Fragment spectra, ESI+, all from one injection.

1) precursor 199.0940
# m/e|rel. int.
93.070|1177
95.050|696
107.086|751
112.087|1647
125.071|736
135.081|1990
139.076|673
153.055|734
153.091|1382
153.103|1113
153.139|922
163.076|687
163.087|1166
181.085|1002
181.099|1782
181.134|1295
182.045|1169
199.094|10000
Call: Low-mass fragments fit 153.103 C8H13N2O+, 153.055 C8H9O3+, 125.071 C6H9N2O+. tR 106 s.

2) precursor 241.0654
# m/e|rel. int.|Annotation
98.061|2006|C5H8NO+
126.055|776|C6H8NO2+
144.081|10000|C10H10N+ from *CCc1c[nH]c2ccccc12
161.108|1014|C10H13N2+ from *NCCc1c[nH]c2ccccc12
224.038|374|
Call: [M+H]+ of C10H12N2O3S, probably 2-(1H-indol-3-yl)ethylsulfamic acid, O=S(=O)(O)NCCc1c[nH]c2ccccc12. tR 110 s.
Candidates for C10H12N2O3S [M+H]+, with the chance of each: 2-(1H-indol-3-yl)ethylsulfamic acid, O=S(=O)(O)NCCc1c[nH]c2ccccc12: 0.74; something else: 0.26

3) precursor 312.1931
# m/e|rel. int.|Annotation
84.082|523|C5H10N+
100.076|456|C5H10NO+
116.071|2620|C5H10NO2+
118.087|543|C5H12NO2+
153.055|900|C8H9O3+
163.123|419|C10H15N2+
169.134|484|C9H17N2O+
195.063|472|
197.129|1022|C10H17N2O2+
213.124|10000|C10H17N2O3+ loss of C5H9NO
215.139|673|C10H19N2O3+ loss of C5H7NO
248.129|555|C14H18NO3+ loss of CH8N2O
276.123|589|
288.969|2788|
294.134|928|
295.165|1582|C15H23N2O4+ loss of NH3
306.980|1826|
312.191|2546|C15H26N3O4+ (precursor)
Call: Likely Val-pro-pro, CC(C)C(N)C(=O)N1CCCC1C(=O)N1CCCC1C(=O)O or a close isomer (C15H25N3O4, [M+H]+). tR 106 s.
Candidates for C15H25N3O4 [M+H]+, with the chance of each: Val-pro-pro, CC(C)C(N)C(=O)N1CCCC1C(=O)N1CCCC1C(=O)O: 0.33; NCCCCC(=O)N1CCCC1C(=O)N1CCCC1C(=O)O (in silico): 0.04; something else: 0.63

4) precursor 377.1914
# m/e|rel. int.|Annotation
86.097|1316|C5H12N+
97.029|797|C5H5O2+
98.061|594|C5H8NO+
110.061|725|C6H8NO+
132.102|1312|C6H14NO2+
136.039|861|C7H6NO2+
140.071|878|C7H10NO2+
152.071|591|C8H10NO2+
211.144|668|C11H19N2O2+
215.139|880|C10H19N2O3+
233.150|667|C10H21N2O4+
257.151|698|C12H21N2O4+
265.155|679|C14H21N2O3+
295.165|1063|C15H23N2O4+ loss of CH6O4
299.161|602|C14H23N2O5+ loss of C2H6O3
311.160|10000|C15H23N2O5+ loss of CH6O3
341.171|2167|C16H25N2O6+ loss of 2 H2O
359.182|867|C16H27N2O7+ loss of H2O
Call: Tentative composition C16H29N2O8+. Class: Carboxylic acids and derivatives. tR 95 s.

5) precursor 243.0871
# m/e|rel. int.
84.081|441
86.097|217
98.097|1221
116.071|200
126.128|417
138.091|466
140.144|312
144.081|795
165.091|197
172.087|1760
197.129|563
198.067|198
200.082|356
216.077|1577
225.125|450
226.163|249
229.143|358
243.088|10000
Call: [M+H]+ of C12H10N4O2; best candidate, uncertain: lumichrome, Cc1cc2nc3[nH]c(=O)[nH]c(=O)c3nc2cc1C. tR 97 s.

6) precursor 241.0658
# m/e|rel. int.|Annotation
98.061|1059|C5H8NO+
119.086|321|
126.055|386|
144.081|10000|C10H10N+ from *CCc1c[nH]c2ccccc12
159.117|454|
161.107|998|C10H13N2+ from *NCCc1c[nH]c2ccccc12
224.038|329|
Call: [M+H]+ of C10H12N2O3S, probably 2-(1H-indol-3-yl)ethylsulfamic acid, O=S(=O)(O)NCCc1c[nH]c2ccccc12. tR 103 s.
Candidates for C10H12N2O3S [M+H]+, with the chance of each: 2-(1H-indol-3-yl)ethylsulfamic acid, O=S(=O)(O)NCCc1c[nH]c2ccccc12: 0.74; something else: 0.26

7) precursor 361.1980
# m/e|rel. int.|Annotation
81.034|10000|C5H5O+
83.050|485|C5H7O+
84.045|388|
84.081|865|C5H10N+
86.097|1401|C5H12N+
111.045|1879|C6H7O2+
122.060|436|C7H8NO+
130.087|427|C6H12NO2+
132.102|681|C6H14NO2+
154.086|576|C8H12NO2+
185.165|379|
215.139|414|C10H19N2O3+
232.170|367|
233.150|311|
295.166|312|
313.176|6582|
325.176|2122|C17H21N6O+ loss of 2 H2O
343.185|365|
Call: Likely formula C17H24N6O3 ([M+H]+, ion C17H25N6O3+). A better scan would help confirm this. tR 102 s.
Candidates for C17H24N6O3 [M+H]+, with the chance of each: N=C(N)NCCCC(N)C(=O)NC(Cc1c[nH]c2ccccc12)C(=O)O: 0.30; tryptophylarginine, NC(N)=NCCCC(NC(=O)C(N)Cc1c[nH]c2ccccc12)C(=O)O: 0.10; something else: 0.60

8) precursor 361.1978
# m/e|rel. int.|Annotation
81.034|10000|C5H5O+
83.050|383|
84.082|940|C5H10N+
86.097|1012|C5H12N+
111.045|1826|C6H7O2+
116.071|482|C5H10NO2+
122.060|480|C7H8NO+
130.087|403|C6H12NO2+
132.102|696|C6H14NO2+
154.086|527|C8H12NO2+
166.087|422|C9H12NO2+
215.140|586|C10H19N2O3+
232.170|417|
233.150|511|
245.150|392|
313.176|6523|
325.176|2188|C17H21N6O+ loss of 2 H2O
343.190|576|C17H23N6O2+ loss of H2O
Call: Likely formula C17H24N6O3 ([M+H]+, ion C17H25N6O3+). A better scan would help confirm this. tR 97 s.
Candidates for C17H24N6O3 [M+H]+, with the chance of each: N=C(N)NCCCC(N)C(=O)NC(Cc1c[nH]c2ccccc12)C(=O)O: 0.30; tryptophylarginine, NC(N)=NCCCC(NC(=O)C(N)Cc1c[nH]c2ccccc12)C(=O)O: 0.10; something else: 0.60

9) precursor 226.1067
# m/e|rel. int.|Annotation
126.089|1375|
148.076|774|C9H10NO+ loss of C2H6O3
149.096|4062|C10H13O+ loss of CH3NO3
152.070|753|C8H10NO2+ loss of C3H6O2
163.112|1367|
166.123|2695|
176.071|1501|C10H10NO2+ loss of CH6O2
180.066|2017|C9H10NO3+ loss of C2H6O
180.101|956|
182.081|892|C9H12NO3+ loss of C2H4O
185.012|768|
194.081|1063|C10H12NO3+ loss of CH4O
203.022|1608|
208.061|684|
208.096|1581|
208.132|829|
209.118|1230|
226.107|10000|C11H16NO4+ (precursor)
Call: Tentative composition C11H16NO4+. The call may need more than this one scan. tR 101 s.

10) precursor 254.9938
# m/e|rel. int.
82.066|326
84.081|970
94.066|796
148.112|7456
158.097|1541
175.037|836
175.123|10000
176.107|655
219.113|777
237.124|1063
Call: Not annotated. tR 109 s.

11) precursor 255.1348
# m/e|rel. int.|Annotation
84.081|979|C5H10N+
94.066|746|C6H8N+
148.112|7544|C10H14N+
158.097|1539|C11H12N+ loss of CH7NO4
163.123|325|
175.037|922|
175.123|10000|C11H15N2+ loss of CH4O4
176.107|638|C11H14NO+ loss of CH5NO3
219.113|842|C12H15N2O2+ loss of 2 H2O
237.124|1066|C12H17N2O3+ loss of H2O
238.163|305|
255.134|533|C12H19N2O4+ (precursor)
Call: [M+H]+ of C12H18N2O4; best candidate, uncertain: pyrraline, NC(CCCCn1c(C=O)ccc1CO)C(=O)O. Class: Carboxylic acids and derivatives. tR 111 s.
Candidates for C12H18N2O4 [M+H]+, with the chance of each: pyrraline, NC(CCCCn1c(C=O)ccc1CO)C(=O)O: 0.70; NC(CCCCc1cc(CO)[nH]c1C=O)C(=O)O: 0.04; something else: 0.26

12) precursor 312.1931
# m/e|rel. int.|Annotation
84.081|482|C5H10N+
100.076|484|C5H10NO+
116.071|2493|C5H10NO2+
118.087|396|
153.054|426|C8H9O3+
163.123|304|
195.150|330|
197.128|759|C10H17N2O2+
213.124|10000|C10H17N2O3+ loss of C5H9NO
215.139|1107|C10H19N2O3+ loss of C5H7NO
276.124|477|
288.969|2244|
294.132|723|
295.165|1449|C15H23N2O4+ loss of NH3
306.980|1609|
312.191|2327|C15H26N3O4+ (precursor)
Call: Likely Val-pro-pro, CC(C)C(N)C(=O)N1CCCC1C(=O)N1CCCC1C(=O)O or a close isomer (C15H25N3O4, [M+H]+). tR 99 s.
Candidates for C15H25N3O4 [M+H]+, with the chance of each: Val-pro-pro, CC(C)C(N)C(=O)N1CCCC1C(=O)N1CCCC1C(=O)O: 0.33; NCCCCC(=O)N1CCCC1C(=O)N1CCCC1C(=O)O (in silico): 0.04; something else: 0.63

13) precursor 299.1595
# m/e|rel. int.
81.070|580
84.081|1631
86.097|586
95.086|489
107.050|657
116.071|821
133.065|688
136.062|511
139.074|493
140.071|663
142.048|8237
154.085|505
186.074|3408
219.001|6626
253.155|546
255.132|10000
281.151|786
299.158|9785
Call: Low-mass fragments fit 136.062 C5H6N5+, 116.071 C5H10NO2+, 107.050 C7H7O+, 86.097 C5H12N+, 84.081 C5H10N+, 81.070 C6H9+. tR 98 s.

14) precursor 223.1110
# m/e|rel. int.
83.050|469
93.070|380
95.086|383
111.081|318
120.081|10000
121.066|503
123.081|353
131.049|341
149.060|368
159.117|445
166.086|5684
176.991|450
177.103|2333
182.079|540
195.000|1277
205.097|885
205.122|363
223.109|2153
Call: Low-mass fragments fit 121.066 C8H9O+. tR 107 s.

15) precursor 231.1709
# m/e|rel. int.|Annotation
83.061|731|C4H7N2+
84.045|1155|C4H6NO+
84.081|2742|C5H10N+
86.097|10000|C5H12N+
114.092|1892|C6H12NO+
118.065|778|C8H8N+
118.086|563|C5H12NO2+
129.066|2120|C5H9N2O2+
130.050|4826|C5H8NO3+
132.102|3854|C6H14NO2+ loss of C5H9NO
147.077|2409|C5H11N2O3+ loss of C6H12
168.138|1276|C10H18NO+ loss of CH5NO2
170.097|578|
185.165|1808|C10H21N2O+ loss of CH2O2
187.123|2578|
214.146|664|
214.180|1272|
231.170|4474|C11H23N2O3+ (precursor)
Call: Likely formula C11H22N2O3 ([M+H]+, ion C11H23N2O3+). Class: Carboxylic acids and derivatives. tR 100 s.

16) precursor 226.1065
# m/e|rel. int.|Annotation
84.082|748|C5H10N+
120.081|600|C8H10N+
133.053|613|C8H7NO+•
136.076|594|C8H10NO+ loss of C3H6O3
148.076|1670|C9H10NO+ loss of C2H6O3
149.096|637|C10H13O+ loss of CH3NO3
152.071|717|C8H10NO2+ loss of C3H6O2
155.071|559|C8H11O3+ loss of C3H5NO
166.122|699|
176.071|3381|C10H10NO2+ loss of CH6O2
180.066|2373|C9H10NO3+ loss of C2H6O
180.100|1105|
182.082|629|C9H12NO3+ loss of C2H4O
197.082|1562|C10H13O4+ loss of CH3N
203.023|1414|
208.095|2261|
208.135|595|
226.107|10000|C11H16NO4+ (precursor)
Call: Tentative composition C11H16NO4+. The call may need more than this one scan. tR 106 s.

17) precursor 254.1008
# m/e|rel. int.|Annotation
84.081|434|C5H10N+
112.040|972|C5H6NO2+
140.034|10000|C6H6NO3+
149.116|414|
162.091|967|C10H12NO+ loss of C2H4O4
163.123|429|
190.086|310|
191.069|471|
208.097|1976|C11H14NO3+ loss of CH2O2
236.091|784|C12H14NO4+ loss of H2O
236.128|750|
237.160|5386|
254.098|4658|
Call: Likely formula C12H15NO5 ([M+H]+, ion C12H16NO5+). tR 96 s.

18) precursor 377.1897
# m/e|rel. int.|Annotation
86.097|1403|C5H12N+
97.029|1070|C5H5O2+
98.061|613|C5H8NO+
110.060|652|C6H8NO+
132.102|1304|C6H14NO2+
136.040|570|C7H6NO2+
140.071|739|C7H10NO2+
152.071|609|C8H10NO2+
182.082|696|C9H12NO3+
211.144|587|C11H19N2O2+
215.139|673|C10H19N2O3+
233.149|606|
257.149|613|C12H21N2O4+
295.166|1276|C15H23N2O4+ loss of CH6O4
311.160|10000|C15H23N2O5+ loss of CH6O3
341.171|2213|C16H25N2O6+ loss of 2 H2O
359.179|679|
377.185|714|
Call: Tentative composition C16H29N2O8+. Class: Carboxylic acids and derivatives. tR 102 s.

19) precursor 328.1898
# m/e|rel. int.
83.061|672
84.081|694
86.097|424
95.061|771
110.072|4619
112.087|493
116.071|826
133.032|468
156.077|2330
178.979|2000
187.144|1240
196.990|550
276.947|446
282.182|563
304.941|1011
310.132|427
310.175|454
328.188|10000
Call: Low-mass fragments fit 116.071 C5H10NO2+, 95.061 C5H7N2+, 86.097 C5H12N+, 84.081 C5H10N+, 83.061 C4H7N2+. tR 105 s.

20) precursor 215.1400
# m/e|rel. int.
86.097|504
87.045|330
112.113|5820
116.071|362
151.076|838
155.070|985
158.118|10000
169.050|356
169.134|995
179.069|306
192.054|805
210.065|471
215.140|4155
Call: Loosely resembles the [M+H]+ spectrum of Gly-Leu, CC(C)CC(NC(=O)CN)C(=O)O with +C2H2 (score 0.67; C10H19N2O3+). Tentative formulas, best first: C10H19N2O3+, score 0.87. If right, neutral C10H18N2O3, [M+H]+. Under C10H19N2O3+: fragment formulas: 169.134 C9H17N2O+, 158.118 C8H16NO2+, 155.070 C8H11O3+, 151.076 C9H11O2+, 112.113 C7H14N+, 86.097 C5H12N+. tR 110 s.

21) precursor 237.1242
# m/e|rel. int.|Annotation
82.066|373|
84.081|1219|C5H10N+
90.977|311|
94.066|955|C6H8N+
120.081|453|C8H10N+
123.056|714|C6H7N2O+
132.048|331|
148.112|8740|C10H14N+ loss of C2H3NO3
158.097|1771|C11H12N+ loss of CH5NO3
163.123|453|C10H15N2+ loss of C2H2O3
175.123|10000|C11H15N2+ loss of CH2O3
176.107|695|C11H14NO+ loss of CH3NO2
219.114|687|C12H15N2O2+ loss of H2O
237.123|3035|C12H17N2O3+ (precursor)
Call: Composition C12H17N2O3+; not identified further. tR 102 s.
Candidates for C12H18N2O4 [M+H-H2O]+, with the chance of each: pyrraline, NC(CCCCn1c(C=O)ccc1CO)C(=O)O: 0.25; something else: 0.75

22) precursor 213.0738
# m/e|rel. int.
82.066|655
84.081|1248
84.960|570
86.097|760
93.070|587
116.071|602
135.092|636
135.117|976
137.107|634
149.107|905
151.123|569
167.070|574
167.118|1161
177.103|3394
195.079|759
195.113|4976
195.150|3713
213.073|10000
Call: Low-mass fragments fit 82.066 C5H8N+. tR 102 s.

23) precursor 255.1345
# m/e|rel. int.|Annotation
82.066|310|
84.081|1039|C5H10N+
94.066|759|C6H8N+
120.081|322|
148.112|7759|C10H14N+
158.097|1678|C11H12N+ loss of CH7NO4
163.123|324|
175.037|643|
175.123|10000|C11H15N2+ loss of CH4O4
176.107|684|C11H14NO+ loss of CH5NO3
219.113|812|C12H15N2O2+ loss of 2 H2O
237.124|1046|C12H17N2O3+ loss of H2O
255.133|603|C12H19N2O4+ (precursor)
Call: [M+H]+ of C12H18N2O4, probably pyrraline, NC(CCCCn1c(C=O)ccc1CO)C(=O)O. Class: Carboxylic acids and derivatives. tR 100 s.
Candidates for C12H18N2O4 [M+H]+, with the chance of each: pyrraline, NC(CCCCn1c(C=O)ccc1CO)C(=O)O: 0.70; NC(CCCCc1cc(CO)[nH]c1C=O)C(=O)O: 0.04; something else: 0.26

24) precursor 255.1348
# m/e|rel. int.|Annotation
82.066|309|
84.081|1033|C5H10N+
94.066|837|C6H8N+
148.112|7773|C10H14N+
158.097|1584|C11H12N+ loss of CH7NO4
163.123|435|C10H15N2+ loss of C2H4O4
175.037|714|
175.123|10000|C11H15N2+ loss of CH4O4
176.107|723|C11H14NO+ loss of CH5NO3
219.113|817|C12H15N2O2+ loss of 2 H2O
237.124|1027|C12H17N2O3+ loss of H2O
255.133|692|C12H19N2O4+ (precursor)
Call: [M+H]+ of C12H18N2O4, probably pyrraline, NC(CCCCn1c(C=O)ccc1CO)C(=O)O. Class: Carboxylic acids and derivatives. tR 105 s.
Candidates for C12H18N2O4 [M+H]+, with the chance of each: pyrraline, NC(CCCCn1c(C=O)ccc1CO)C(=O)O: 0.70; NC(CCCCc1cc(CO)[nH]c1C=O)C(=O)O: 0.04; something else: 0.26

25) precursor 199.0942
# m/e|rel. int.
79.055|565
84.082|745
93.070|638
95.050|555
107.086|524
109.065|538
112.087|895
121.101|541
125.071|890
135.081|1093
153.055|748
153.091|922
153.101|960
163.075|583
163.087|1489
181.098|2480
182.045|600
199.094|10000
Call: Low-mass fragments fit 153.055 C8H9O3+, 125.071 C6H9N2O+. tR 95 s.

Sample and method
Sample origin: Mus musculus
Mass spectrometer: Q Exactive
Preparation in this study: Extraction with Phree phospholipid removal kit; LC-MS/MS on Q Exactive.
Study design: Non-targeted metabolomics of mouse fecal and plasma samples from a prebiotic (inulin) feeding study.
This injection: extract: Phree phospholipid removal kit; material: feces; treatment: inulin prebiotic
Title: Plasma and Fecal Samples
